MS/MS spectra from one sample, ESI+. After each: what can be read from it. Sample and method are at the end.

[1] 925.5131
strong (>30%): 925.513 [C46H78NaO17+ precursor]
medium (5-30%): 681.345 97.029 [C5H5O2+] 85.029 [C4H5O2+] 405.137 [C15H26NaO11+] 73.029 [C3H5O2+]
weak (<5%): 519.293 [C27H44NaO8+] 81.071 [C6H9+] 485.236 [C22H38NaO10+] 67.055 [C5H7+] 91.040 [C3H7O3+] 647.289 [C28H48NaO15+] 69.034 [C4H5O+] 93.071 [C7H9+] 101.024 [C4H5O3+] 243.084 [C9H16NaO6+] 347.095 [C12H20NaO10+] 79.055 [C6H7+] 91.055 [C7H7+] 95.086 [C7H11+] 763.461 [C40H68NaO12+] 81.034 [C5H5O+]
Call: Tentative composition C46H78NaO17+. Confidence 0.56. Collision energy 27.5.

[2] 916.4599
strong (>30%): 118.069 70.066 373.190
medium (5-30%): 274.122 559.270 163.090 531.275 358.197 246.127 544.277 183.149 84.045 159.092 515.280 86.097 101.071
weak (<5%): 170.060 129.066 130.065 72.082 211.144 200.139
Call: By mass alone: 159.092 C10H11N2+, 101.071 C4H9N2O+, 86.097 C5H12N+, 84.045 C4H6NO+. Collision energy 27.5.

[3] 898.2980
strong (>30%): 161.060 [C10H9O2+] 91.055 [C7H7+] 127.039 [C6H7O3+]
medium (5-30%): 109.029 [C6H5O2+] 179.071 [C10H11O3+] 81.034 [C5H5O+] 133.065 [C9H9O+] 249.076 [C13H13O5+] 315.086 [C17H15O6+] 169.050 [C8H9O4+] 171.044 [C11H7O2+] 97.029 [C5H5O2+] 287.092 [C16H15O5+] 115.055 [C9H7+]
weak (<5%): 229.071 [C10H13O6+] 117.070 [C9H9+] 189.055 [C11H9O3+] 143.050 495.151 85.029 105.070 99.045
Call: Tentative composition C40H52NO22+. Confidence 0.59. Collision energy 27.5.

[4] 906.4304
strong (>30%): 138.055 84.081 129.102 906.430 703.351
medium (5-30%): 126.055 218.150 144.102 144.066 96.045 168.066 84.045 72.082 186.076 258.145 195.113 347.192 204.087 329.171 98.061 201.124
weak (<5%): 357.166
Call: Precursor loses C8H13NO5 to 703.351. By mass alone: 168.066 C8H10NO3+, 144.102 C7H14NO2+, 144.066 C6H10NO3+, 138.055 C7H8NO2+, 129.102 C6H13N2O+, 126.055 C6H8NO2+, 98.061 C5H8NO+, 96.045 C5H6NO+, 84.081 C5H10N+, 84.045 C4H6NO+. Collision energy 27.5.

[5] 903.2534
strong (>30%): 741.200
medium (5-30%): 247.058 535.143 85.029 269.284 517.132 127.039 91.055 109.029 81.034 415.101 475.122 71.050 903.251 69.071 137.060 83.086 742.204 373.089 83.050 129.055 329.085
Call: Precursor loses C6H10O5 to 741.200. By mass alone: 129.055 C6H9O3+, 127.039 C6H7O3+, 109.029 C6H5O2+, 91.055 C7H7+, 85.029 C4H5O2+, 83.086 C6H11+, 83.050 C5H7O+, 81.034 C5H5O+. Collision energy 27.5.

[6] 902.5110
strong (>30%): 705.421 [C39H61O11+] 335.258 [C21H35O3+] 529.389 [C33H53O5+] 81.071 [C6H9+] 67.055 [C5H7+] 427.197 [C21H31O9+] 93.071 [C7H9+] 687.411 95.086 [C7H11+] 79.055 [C6H7+] 91.055 [C7H7+] 105.070 [C8H9+] 107.086 [C8H11+] 119.086 [C9H11+]
medium (5-30%): 145.101 [C11H13+] 131.086 [C10H11+] 121.102 [C9H13+] 207.138 [C13H19O2+] 81.034 [C5H5O+] 133.102 [C10H13+] 69.071 [C5H9+] 109.102 [C8H13+]
Call: Likely formula C45H72O17 ([M+NH4]+, ion C45H76NO17+). Confidence 0.85. Collision energy 27.5.

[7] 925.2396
strong (>30%): 109.029 [C6H5O2+] 127.039 [C6H7O3+] 85.029 [C4H5O2+] 559.124 [C30H23O11+] 69.034 [C4H5O+] 97.029 [C5H5O2+]
medium (5-30%): 205.071 [C8H13O6+] 273.076 [C15H13O5+] 81.034 [C5H5O+] 139.039 [C7H7O3+] 107.050 [C7H7O+] 187.060 [C8H11O5+] 287.055 [C15H11O6+] 145.050 [C6H9O4+] 257.081 [C15H13O4+] 231.065 [C13H11O4+] 99.045 [C5H7O2+] 285.040 [C15H9O6+] 169.050 [C8H9O4+] 299.055 119.050 [C8H7O+] 123.044 [C7H7O2+]
Call: Tentative composition C44H45O22+. Confidence 0.80. Collision energy 27.5.

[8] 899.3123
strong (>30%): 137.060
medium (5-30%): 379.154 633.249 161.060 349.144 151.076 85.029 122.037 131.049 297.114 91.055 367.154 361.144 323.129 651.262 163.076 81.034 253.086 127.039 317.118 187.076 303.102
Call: By mass alone: 127.039 C6H7O3+, 91.055 C7H7+, 85.029 C4H5O2+. Collision energy 27.5.

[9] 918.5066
strong (>30%): 335.258 [C21H35O3+] 703.405 685.395 67.055 [C5H7+] 81.071 [C6H9+] 79.055 [C6H7+] 93.071 [C7H9+] 91.055 [C7H7+] 95.086 [C7H11+] 667.384 109.102 [C8H13+]
medium (5-30%): 105.070 [C8H9+] 119.086 [C9H11+] 425.181 [C21H29O9+] 107.086 [C8H11+] 121.102 [C9H13+] 443.191 [C21H31O10+] 333.133 131.086 [C10H11+] 351.145 [C18H23O7+] 133.102 [C10H13+] 407.170 [C21H27O8+]
Call: Likely formula C45H72O18 ([M+NH4]+, ion C45H76NO18+). Confidence 0.78. Collision energy 27.5.

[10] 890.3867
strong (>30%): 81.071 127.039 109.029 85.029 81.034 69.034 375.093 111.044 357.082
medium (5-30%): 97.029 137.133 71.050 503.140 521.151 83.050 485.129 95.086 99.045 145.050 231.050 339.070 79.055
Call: By mass alone: 145.050 C6H9O4+, 137.133 C10H17+, 127.039 C6H7O3+, 111.044 C6H7O2+, 109.029 C6H5O2+, 99.045 C5H7O2+, 97.029 C5H5O2+, 95.086 C7H11+, 85.029 C4H5O2+, 83.050 C5H7O+, 81.071 C6H9+, 81.034 C5H5O+. Collision energy 27.5.

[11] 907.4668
strong (>30%): 907.466 [C45H72NaO17+ precursor]
medium (5-30%): 519.293 [C27H44NaO8+] 85.029 [C4H5O2+] 67.055 [C5H7+] 81.071 [C6H9+] 411.163 [C18H28NaO9+]
weak (<5%): 93.070 [C7H9+] 97.029 [C5H5O2+] 95.086 [C7H11+] 73.029 [C3H5O2+] 79.055 [C6H7+] 69.034 [C4H5O+] 91.040 [C3H7O3+] 91.055 [C7H7+] 81.034 [C5H5O+] 107.086 [C8H11+] 243.084 [C9H16NaO6+] 393.153 [C18H26NaO8+] 629.240 105.070 [C8H9+] 453.211 [C21H34NaO9+] 101.024 [C4H5O3+]
Call: Likely formula C45H72O17 ([M+Na]+, ion C45H72NaO17+). Confidence 0.81. Collision energy 27.5.

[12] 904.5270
strong (>30%): 427.197 [C21H31O9+] 707.438 [C39H63O11+] 67.055 [C5H7+] 81.071 [C6H9+] 531.405 [C33H55O5+] 689.426 95.086 [C7H11+] 337.274 [C21H37O3+] 93.071 [C7H9+] 79.055 [C6H7+] 91.055 [C7H7+] 105.070 [C8H9+] 69.071 [C5H9+]
medium (5-30%): 81.034 [C5H5O+] 119.086 [C9H11+] 107.086 [C8H11+] 133.101 [C10H13+] 109.102 [C8H13+] 121.102 [C9H13+] 335.258 [C21H35O3+] 83.086 [C6H11+] 121.065 [C8H9O+]
Call: Tentative composition C45H78NO17+. Confidence 0.73. Collision energy 27.5.

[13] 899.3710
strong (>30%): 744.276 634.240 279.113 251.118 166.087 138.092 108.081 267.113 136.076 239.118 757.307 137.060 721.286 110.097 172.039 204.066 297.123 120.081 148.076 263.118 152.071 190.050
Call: By mass alone: 152.071 C8H10NO2+, 138.092 C8H12NO+, 136.076 C8H10NO+, 120.081 C8H10N+, 110.097 C7H12N+, 108.081 C7H10N+. Collision energy 27.5.

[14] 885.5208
strong (>30%): 81.071 [C6H9+] 67.055 [C5H7+] 561.416 [C34H57O6+] 93.070 [C7H9+] 503.372 79.055 [C6H7+] 335.257 95.086 [C7H11+]
medium (5-30%): 529.388 [C33H53O5+] 91.055 [C7H7+] 71.050 [C4H7O+] 107.086 [C8H11+] 105.070 [C8H9+] 81.034 [C5H5O+] 133.101 [C10H13+] 131.086 [C10H11+] 109.102 [C8H13+] 121.101 [C9H13+] 705.459 [C40H65O10+] 97.029 [C5H5O2+] 83.050 [C5H7O+] 135.117 [C10H15+]
Call: Tentative composition C46H77O16+. Confidence 0.76. Collision energy 27.5.

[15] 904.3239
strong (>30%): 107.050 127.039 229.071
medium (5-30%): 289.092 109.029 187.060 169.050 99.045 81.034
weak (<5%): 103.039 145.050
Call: By mass alone: 127.039 C6H7O3+, 109.029 C6H5O2+, 107.050 C7H7O+, 99.045 C5H7O2+, 81.034 C5H5O+. Collision energy 27.5.

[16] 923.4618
strong (>30%): 923.461 [C45H72NaO18+ precursor]
medium (5-30%): 427.158 [C18H28NaO10+] 67.055 [C5H7+] 519.294 [C27H44NaO8+]
weak (<5%): 81.071 [C6H9+] 85.029 [C4H5O2+] 93.071 [C7H9+] 95.086 [C7H11+] 79.055 [C6H7+] 97.029 [C5H5O2+] 91.055 [C7H7+] 367.137 [C16H24NaO8+] 69.034 [C4H5O+] 73.029 [C3H5O2+] 105.070 [C8H9+] 107.086 [C8H11+] 121.102 [C9H13+] 91.040 [C3H7O3+] 81.034 [C5H5O+] 101.024 [C4H5O3+] 335.260 [C21H35O3+] 131.086 [C10H11+]
Call: Tentative composition C45H72NaO18+. Confidence 0.63. Collision energy 27.5.

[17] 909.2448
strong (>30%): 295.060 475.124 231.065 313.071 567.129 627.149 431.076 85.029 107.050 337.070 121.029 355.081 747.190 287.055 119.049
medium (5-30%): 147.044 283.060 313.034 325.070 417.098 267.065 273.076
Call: By mass alone: 107.050 C7H7O+, 85.029 C4H5O2+. Collision energy 27.5.

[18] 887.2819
strong (>30%): 287.055 [C15H11O6+]
medium (5-30%): 85.029 [C4H5O2+] 71.050 [C4H7O+] 83.050 [C5H7O+] 111.045 [C6H7O2+] 129.055 [C6H9O3+]
weak (<5%): 288.059 69.034 239.092 153.018 317.066
Call: [M+H]+ of C39H50O23; a weak lead is Astrasikokioside I, CC1OC(OCC2OC(Oc3c(-c4ccc(O)cc4)oc4cc(OC5OC(C)C(O)C(O)C5O)cc(O)c4c3=O)C(OC3OC(C)C(O)C(O)C3O)C(O)C2O)C(O)C(O)C1O or something close to it. Likely class: Flavonoids. Confidence 0.53. Collision energy 27.5.
Candidates for C39H50O23 [M+H]+, with the chance of each: Astrasikokioside I, CC1OC(OCC2OC(Oc3c(-c4ccc(O)cc4)oc4cc(OC5OC(C)C(O)C(O)C5O)cc(O)c4c3=O)C(OC3OC(C)C(O)C(O)C3O)C(O)C2O)C(O)C(O)C1O (0.27); Kaempferol 3-isorhamninoside-7-rhamnoside, CC1OC(Oc2cc(O)c3c(=O)c(OC4OC(COC5OC(C)C(OC6OC(C)C(O)C(O)C6O)C(O)C5O)C(O)C(O)C4O)c(-c4ccc(O)cc4)oc3c2)C(O)C(O)C1O (0.07); CC1OC(Oc2cc(O)c3c(=O)c(OC4OC(COC5OC(C)C(O)C(O)C5OC5OC(C)C(O)C(O)C5O)C(O)C(O)C4O)c(-c4ccc(O)cc4)oc3c2)C(O)C(O)C1O (0.04); not listed (0.62)

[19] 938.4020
strong (>30%): 153.128 [C10H17O+] 175.076 [C11H11O2+] 137.060 [C8H9O2+]
medium (5-30%): 135.117 [C10H15+] 81.071 [C6H9+] 93.070 [C7H9+] 127.039 [C6H7O3+] 187.076 [C12H11O2+] 109.029 [C6H5O2+] 71.050 [C4H7O+] 107.086 [C8H11+] 235.096 [C13H15O4+] 205.086 [C12H13O3+] 81.034 [C5H5O+] 85.029 [C4H5O2+] 341.139 [C20H21O5+] 97.029 [C5H5O2+] 79.055 [C6H7+] 69.034 [C4H5O+] 160.052
weak (<5%): 323.128 73.066 [C4H9O+]
Call: Tentative composition C45H64NO20+. Confidence 0.57. Collision energy 27.5.

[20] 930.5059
strong (>30%): 335.258 [C21H35O3+] 67.055 [C5H7+] 455.192 [C22H31O10+] 81.071 [C6H9+] 79.055 [C6H7+] 95.086 [C7H11+] 715.404 93.070 [C7H9+] 91.055 [C7H7+]
medium (5-30%): 95.013 [C5H3O2+] 107.050 [C7H7O+] 121.102 [C9H13+] 105.070 [C8H9+] 107.086 [C8H11+] 187.112 [C13H15O+] 119.086 [C9H11+] 69.071 [C5H9+] 109.101 [C8H13+] 81.034 [C5H5O+] 131.086 [C10H11+] 169.101 [C13H13+] 145.101 [C11H13+]
Call: Tentative composition C46H76NO18+. Confidence 0.60. Collision energy 27.5.

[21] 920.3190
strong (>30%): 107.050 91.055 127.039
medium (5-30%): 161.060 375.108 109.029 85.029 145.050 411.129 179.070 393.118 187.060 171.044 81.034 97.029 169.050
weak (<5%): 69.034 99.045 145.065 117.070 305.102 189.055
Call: By mass alone: 145.050 C6H9O4+, 127.039 C6H7O3+, 109.029 C6H5O2+, 107.050 C7H7O+, 97.029 C5H5O2+, 91.055 C7H7+, 85.029 C4H5O2+, 81.034 C5H5O+. Collision energy 27.5.

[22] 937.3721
strong (>30%): 764.266 [C38H42N3O14+] 783.284 [C38H45N3O15+•] 782.278 [C38H44N3O15+] 136.076 [C8H10NO+] 796.292 [C39H46N3O15+] 766.281 [C35H46N2O17+•] 166.086 [C9H12NO2+] 797.301 [C39H47N3O15+•] 279.113 [C17H15N2O2+] 784.293 [C38H46N3O15+] 765.270 138.091 [C8H12NO+] 172.039 [C10H6NO2+] 190.050 [C10H8NO3+] 108.081 [C7H10N+]
medium (5-30%): 267.113 [C16H15N2O2+] 122.060 [C7H8NO+] 120.081 [C8H10N+] 148.076 [C9H10NO+] 251.118 [C16H15N2O+] 110.097 [C7H12N+] 146.060 [C9H8NO+]
Call: Tentative composition C46H57N4O17+. Confidence 0.71. Collision energy 27.5.

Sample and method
Source given for the study: Arundina graminifolia
MS platform: Q Exactive
Title: Reference metabolome of Arundina graminifolia, several tissues, redundant spectra removed
